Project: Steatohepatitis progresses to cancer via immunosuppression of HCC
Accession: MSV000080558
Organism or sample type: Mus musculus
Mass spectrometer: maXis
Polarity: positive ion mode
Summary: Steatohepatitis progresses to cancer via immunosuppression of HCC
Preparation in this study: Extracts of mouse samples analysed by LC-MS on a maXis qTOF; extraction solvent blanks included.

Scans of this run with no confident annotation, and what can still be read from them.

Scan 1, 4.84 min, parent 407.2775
389.266 999 C24H37O4+ (loss of H2O)
353.245 886 C24H33O2+ (loss of 3 H2O)
371.257 740 C24H35O3+ (loss of 2 H2O)
407.278 431 C24H39O5+ precursor
335.233 255 C24H31O+ (loss of H8O4)
372.263 241
354.249 177
390.275 143
159.114 140 C12H15+
157.100 134 C12H13+
135.117 111 C10H15+
163.109 95 C11H15O+
175.112 94 C12H15O+
199.142 88
373.270 88
177.126 82 C12H17O+
391.275 81
185.130 81 C14H17+
Interpretation: [M+H]+ of C24H38O5; a weak lead is 3-Dehydrocholic acid, CC(CCC(=O)O)C1CCC2C3C(O)CC4CC(=O)CCC4(C)C3CC(O)C12C or something close to it. Class: Steroids and steroid derivatives.
Ranked candidates for C24H38O5 [M+H]+: 3-Dehydrocholic acid, CC(CCC(=O)O)C1CCC2C3C(O)CC4CC(=O)CCC4(C)C3CC(O)C12C (24%); other (76%)

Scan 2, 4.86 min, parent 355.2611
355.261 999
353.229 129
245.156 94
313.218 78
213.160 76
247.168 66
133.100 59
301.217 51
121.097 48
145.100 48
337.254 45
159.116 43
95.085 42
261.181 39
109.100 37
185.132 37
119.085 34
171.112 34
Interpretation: Best ion formula, uncertain: C24H35O2+. Possibly formed in the source.

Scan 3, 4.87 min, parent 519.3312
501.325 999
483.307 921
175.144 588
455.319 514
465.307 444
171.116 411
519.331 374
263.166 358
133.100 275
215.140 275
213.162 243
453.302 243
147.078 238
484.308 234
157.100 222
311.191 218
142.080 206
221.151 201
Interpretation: Ion formula C30H47O7+; adduct and structure open. A better scan would help confirm this.

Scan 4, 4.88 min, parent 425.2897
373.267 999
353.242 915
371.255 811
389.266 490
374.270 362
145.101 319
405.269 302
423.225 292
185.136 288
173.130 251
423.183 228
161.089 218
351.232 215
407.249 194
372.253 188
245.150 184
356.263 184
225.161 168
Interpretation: Best ion formula, uncertain: C24H41O6+.

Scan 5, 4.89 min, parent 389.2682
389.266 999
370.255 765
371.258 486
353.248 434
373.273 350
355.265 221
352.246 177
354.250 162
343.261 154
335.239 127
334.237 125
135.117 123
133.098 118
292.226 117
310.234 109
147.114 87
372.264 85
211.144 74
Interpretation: Best ion formula, uncertain: C24H37O4+. Possibly formed in the source.

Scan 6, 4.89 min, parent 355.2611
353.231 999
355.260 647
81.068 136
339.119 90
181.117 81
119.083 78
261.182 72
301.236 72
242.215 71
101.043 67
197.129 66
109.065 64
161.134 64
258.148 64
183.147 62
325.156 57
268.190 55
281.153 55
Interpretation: Ion formula C24H35O2+; adduct and structure open. A better scan would help confirm this. Some main peaks are unassigned, so the spectrum may be mixed.

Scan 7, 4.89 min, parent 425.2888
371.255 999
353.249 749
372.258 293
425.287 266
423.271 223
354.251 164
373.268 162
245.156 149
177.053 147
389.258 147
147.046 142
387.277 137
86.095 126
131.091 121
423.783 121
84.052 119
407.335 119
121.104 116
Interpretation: Neutral losses: 3 H2O to 371.255. Low-mass fragments fit 86.095 C5H12N+.

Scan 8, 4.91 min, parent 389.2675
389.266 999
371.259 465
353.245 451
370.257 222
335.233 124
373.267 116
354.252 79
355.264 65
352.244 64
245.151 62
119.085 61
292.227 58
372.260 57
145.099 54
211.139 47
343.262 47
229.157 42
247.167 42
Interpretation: Ion formula C24H37O4+; adduct and structure open. Possibly formed in the source.

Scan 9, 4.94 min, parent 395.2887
395.289 999 C22H39N2O4+ precursor
377.279 461 C22H37N2O3+ (loss of H2O)
359.269 113 C22H35N2O2+ (loss of 2 H2O)
330.244 71
378.284 66
87.091 60 C4H11N2+
245.192 47
360.254 47
175.073 34 C11H11O2+
273.178 30 C13H25N2O4+
151.074 24 C9H11O2+
331.242 23
161.095 22 C11H13O+
175.111 21 C12H15O+
147.079 21 C10H11O+
180.102 17
379.286 16
163.072 16
Interpretation: C22H39N2O4+; most likely C22H38N2O4 as [M+H]+. No structure assigned. A better scan would help confirm this.

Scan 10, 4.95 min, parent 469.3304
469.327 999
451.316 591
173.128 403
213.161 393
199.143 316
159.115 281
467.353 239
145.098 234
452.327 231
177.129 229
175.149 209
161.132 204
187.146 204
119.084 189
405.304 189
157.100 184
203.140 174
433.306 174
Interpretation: Best ion formula, uncertain: C30H45O4+.

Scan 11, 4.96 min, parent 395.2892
395.288 999
377.278 520 C22H37N2O3+ (loss of H2O)
359.271 144
330.241 82 C21H32NO2+ (loss of CH7NO2)
245.187 73 C17H25O+
378.282 71
87.091 62 C4H11N2+
360.254 61
227.176 53
175.073 46 C11H11O2+
175.111 40 C12H15O+
255.172 38
147.080 37 C10H11O+
342.243 36 C22H32NO2+ (loss of 2 H2O + NH3)
273.181 35 C13H25N2O4+
393.230 34
123.115 32 C9H15+
157.098 31
Interpretation: C22H39N2O4+; most likely C22H38N2O4 as [M+H]+. No structure assigned. A better scan would help confirm this.

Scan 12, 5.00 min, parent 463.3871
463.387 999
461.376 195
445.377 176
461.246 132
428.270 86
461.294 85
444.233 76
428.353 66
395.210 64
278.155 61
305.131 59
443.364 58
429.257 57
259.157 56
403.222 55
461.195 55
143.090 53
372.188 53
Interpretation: Ion formula C28H51N2O3+; adduct and structure open. A better scan would help confirm this.

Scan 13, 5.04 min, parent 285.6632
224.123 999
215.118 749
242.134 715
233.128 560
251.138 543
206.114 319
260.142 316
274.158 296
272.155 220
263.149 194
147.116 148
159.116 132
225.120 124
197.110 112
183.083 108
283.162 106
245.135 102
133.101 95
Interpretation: Not annotated.

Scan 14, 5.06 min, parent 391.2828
355.262 999 C24H35O2+ (loss of 2 H2O)
373.272 618 C24H37O3+ (loss of H2O)
356.266 195
337.250 173 C24H33O+ (loss of 3 H2O)
159.115 168 C12H15+
374.276 139
147.115 101 C11H15+
173.131 94 C13H17+
161.130 88 C12H17+
391.282 85 C24H39O4+ precursor
135.115 68 C10H15+
145.099 62 C11H13+
199.146 58 C15H19+
213.162 56 C16H21+
177.125 51 C12H17O+
133.100 48 C10H13+
149.132 48 C11H17+
319.240 44 C24H31+ (loss of H8O4)
Interpretation: Likely cholic acid, CC(CCC(=O)O)C1CCC2C3C(O)CC4CC(O)CCC4(C)C3CC(O)C12C or a close isomer (C24H40O5, [M+H-H2O]+). Class: Steroids and steroid derivatives.
Ranked candidates: cholic acid, CC(CCC(=O)O)C1CCC2C3C(O)CC4CC(O)CCC4(C)C3CC(O)C12C as [M+H-H2O]+ (36%); CC(CCC(=O)O)C1CCC2C3CCC4CC(O)CCC4(C)C34OC4CC12C as [M+H]+ (4%); 3beta-Hydroxy-11-oxo-5beta-cholan-24-oic Acid, CC(CCC(=O)O)C1CCC2C3CCC4CC(O)CCC4(C)C3C(=O)CC12C as [M+H]+ (4%); CC(CCC(=O)O)C1CCC2C3C(O)CC4CC(O)CCC4(C)C3C(O)CC12C as [M+H-H2O]+ (4%); 3alpha,12alpha,15alpha-Trihydroxy-5beta-cholan-24-oic Acid, CC(CCC(=O)O)C1CC(O)C2C3CCC4CC(O)CCC4(C)C3CC(O)C12C as [M+H-H2O]+ (4%); other (48%)

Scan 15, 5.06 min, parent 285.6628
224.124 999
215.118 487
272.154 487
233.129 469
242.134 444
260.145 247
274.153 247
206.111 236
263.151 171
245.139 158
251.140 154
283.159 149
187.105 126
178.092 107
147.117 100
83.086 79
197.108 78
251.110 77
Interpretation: Low-mass fragments fit 83.086 C6H11+.

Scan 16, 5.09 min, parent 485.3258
467.312 999 C30H43O4+ (loss of H2O)
485.322 652 C30H45O5+ precursor
201.160 415 C15H21+
173.131 412 C13H17+
219.173 373 C15H23O+
161.132 327 C12H17+
159.114 303 C12H15+
187.145 288 C14H19+
219.133 288
121.100 277 C9H13+
455.310 269 C29H43O4+ (loss of CH2O)
439.318 258 C29H43O3+ (loss of CH2O2)
111.079 255 C7H11O+
468.315 244
189.163 209 C14H21+
203.174 200
149.128 180
163.145 165 C12H19+
Interpretation: C30H45O5+; most likely C30H44O5 as [M+H]+. No structure assigned.

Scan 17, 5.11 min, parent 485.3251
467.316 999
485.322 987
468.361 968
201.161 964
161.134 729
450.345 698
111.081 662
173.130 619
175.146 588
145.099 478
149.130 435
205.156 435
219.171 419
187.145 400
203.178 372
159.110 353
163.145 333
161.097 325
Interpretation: Best ion formula, uncertain: C30H45O5+.

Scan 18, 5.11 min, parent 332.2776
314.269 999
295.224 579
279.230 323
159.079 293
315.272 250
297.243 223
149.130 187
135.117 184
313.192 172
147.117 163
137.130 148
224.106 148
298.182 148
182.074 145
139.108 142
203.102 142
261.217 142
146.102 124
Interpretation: Best ion formula, uncertain: C18H38NO4+.

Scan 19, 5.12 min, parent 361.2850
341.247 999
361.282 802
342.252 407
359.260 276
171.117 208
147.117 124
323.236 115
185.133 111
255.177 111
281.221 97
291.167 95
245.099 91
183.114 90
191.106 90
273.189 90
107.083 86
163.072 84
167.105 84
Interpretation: Best ion formula, uncertain: C22H37N2O2+. Another ion of the same compound would help confirm this. Some main peaks are unassigned, so the spectrum may be mixed.

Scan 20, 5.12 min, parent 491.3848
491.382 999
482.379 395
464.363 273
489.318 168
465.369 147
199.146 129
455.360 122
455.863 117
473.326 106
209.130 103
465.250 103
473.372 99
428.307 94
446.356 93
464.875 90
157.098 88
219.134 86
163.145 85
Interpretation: Neutral losses: H2O to 473.372, 2 H2O to 455.360.

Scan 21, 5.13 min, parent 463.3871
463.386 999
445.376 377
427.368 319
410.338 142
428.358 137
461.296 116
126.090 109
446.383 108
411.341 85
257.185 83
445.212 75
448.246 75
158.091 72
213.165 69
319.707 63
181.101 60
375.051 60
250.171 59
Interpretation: Ion formula C28H51N2O3+; adduct and structure open. A better scan would help confirm this.

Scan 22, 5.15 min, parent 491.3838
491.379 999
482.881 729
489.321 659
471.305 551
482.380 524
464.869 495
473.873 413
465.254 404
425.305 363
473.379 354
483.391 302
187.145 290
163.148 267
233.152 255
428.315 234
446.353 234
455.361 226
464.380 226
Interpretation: Neutral losses: 2 H2O to 455.361. Low-mass fragments fit 163.148 C12H19+.

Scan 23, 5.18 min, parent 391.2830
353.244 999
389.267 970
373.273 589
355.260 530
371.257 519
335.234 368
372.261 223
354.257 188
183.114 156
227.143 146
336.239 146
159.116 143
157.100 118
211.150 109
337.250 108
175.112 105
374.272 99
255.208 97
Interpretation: Ion formula C24H39O4+; adduct and structure open.

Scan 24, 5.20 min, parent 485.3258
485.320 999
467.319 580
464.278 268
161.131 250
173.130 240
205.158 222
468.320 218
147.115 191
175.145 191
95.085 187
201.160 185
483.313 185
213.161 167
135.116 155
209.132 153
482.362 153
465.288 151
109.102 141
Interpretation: Ion formula C30H45O5+; adduct and structure open. A better scan would help confirm this.

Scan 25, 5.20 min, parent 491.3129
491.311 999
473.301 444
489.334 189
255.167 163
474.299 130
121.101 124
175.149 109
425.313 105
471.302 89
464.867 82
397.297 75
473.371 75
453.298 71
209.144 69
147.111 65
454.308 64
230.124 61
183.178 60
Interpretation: Neutral losses: H2O to 473.301. Low-mass fragments fit 121.101 C9H13+.
